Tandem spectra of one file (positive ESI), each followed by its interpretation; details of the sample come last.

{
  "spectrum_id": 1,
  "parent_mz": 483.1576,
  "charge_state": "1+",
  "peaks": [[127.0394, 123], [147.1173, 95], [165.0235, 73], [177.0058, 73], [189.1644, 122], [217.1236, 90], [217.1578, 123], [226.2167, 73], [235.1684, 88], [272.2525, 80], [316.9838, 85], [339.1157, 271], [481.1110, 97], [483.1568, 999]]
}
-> By mass alone: 147.1173 C11H15+, 127.0394 C6H7O3+. Observed at 5.3 min.

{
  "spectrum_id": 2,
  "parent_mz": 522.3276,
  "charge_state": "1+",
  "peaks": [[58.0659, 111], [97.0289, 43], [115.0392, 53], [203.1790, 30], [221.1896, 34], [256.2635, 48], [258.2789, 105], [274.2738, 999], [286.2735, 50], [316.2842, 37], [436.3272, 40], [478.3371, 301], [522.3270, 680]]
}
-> Tentative composition C25H48NO10+. Observed at 5.4 min.

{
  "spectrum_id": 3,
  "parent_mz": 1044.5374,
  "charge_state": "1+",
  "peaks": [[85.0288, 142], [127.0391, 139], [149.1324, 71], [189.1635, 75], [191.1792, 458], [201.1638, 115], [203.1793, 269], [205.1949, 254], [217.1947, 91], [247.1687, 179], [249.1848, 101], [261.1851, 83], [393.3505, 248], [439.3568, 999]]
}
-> Peaks explained: 439.3568 C30H47O2+, 393.3505 C29H45+, 247.1687 C16H23O2+, 205.1949 C15H25+, 203.1793 C15H23+, 191.1792 C14H23+. Likely formula C51H78O21 ([M+NH4]+, ion C51H82NO21+). Observed at 6.4 min.

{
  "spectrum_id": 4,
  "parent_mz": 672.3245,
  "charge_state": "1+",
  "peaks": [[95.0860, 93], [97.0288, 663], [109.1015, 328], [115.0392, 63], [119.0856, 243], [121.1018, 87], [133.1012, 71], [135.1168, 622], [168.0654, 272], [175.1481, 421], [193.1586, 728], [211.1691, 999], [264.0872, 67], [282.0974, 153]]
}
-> Candidate ion formulas, none certain: C32H50NO14+ (score 0.36, explains 98%). By mass alone: 168.0654 C8H10NO3+, 135.1168 C10H15+, 133.1012 C10H13+, 121.1018 C9H13+, 119.0856 C9H11+, 109.1015 C8H13+, 97.0288 C5H5O2+, 95.0860 C7H11+. Observed at 5.2 min.

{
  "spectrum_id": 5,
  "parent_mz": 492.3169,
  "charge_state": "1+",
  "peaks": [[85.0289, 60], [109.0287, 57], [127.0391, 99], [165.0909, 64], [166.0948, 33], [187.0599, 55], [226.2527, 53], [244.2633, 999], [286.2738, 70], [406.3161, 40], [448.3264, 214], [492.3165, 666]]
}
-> Peaks explained: 448.3264 C23H46NO7+, 286.2738 C17H36NO2+, 244.2633 C15H34NO+, 165.0909 C10H13O2+, 127.0391 C6H7O3+, 85.0289 C4H5O2+. Tentative composition C24H46NO9+. Observed at 5.2 min.

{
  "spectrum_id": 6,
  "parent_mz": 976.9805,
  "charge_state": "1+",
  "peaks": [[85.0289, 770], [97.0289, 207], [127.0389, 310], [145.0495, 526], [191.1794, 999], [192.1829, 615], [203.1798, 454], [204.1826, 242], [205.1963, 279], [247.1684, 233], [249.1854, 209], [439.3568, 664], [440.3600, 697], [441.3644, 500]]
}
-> By mass alone: 127.0389 C6H7O3+, 97.0289 C5H5O2+, 85.0289 C4H5O2+. Observed at 5.7 min.

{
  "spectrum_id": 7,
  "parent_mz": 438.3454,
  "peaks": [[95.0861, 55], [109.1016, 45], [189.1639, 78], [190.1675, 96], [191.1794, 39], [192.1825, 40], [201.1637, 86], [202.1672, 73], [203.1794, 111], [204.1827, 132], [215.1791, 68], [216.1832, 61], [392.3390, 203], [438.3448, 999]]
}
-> Tentative composition C30H45O2+. What was isolated is the M+1 isotope of that ion. Observed at 6.0 min.

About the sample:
Organism or sample type: Nematanthus
Acquired on: Orbitrap Fusion
Setting: botanical garden, adult live plants
Material: leaf
Project: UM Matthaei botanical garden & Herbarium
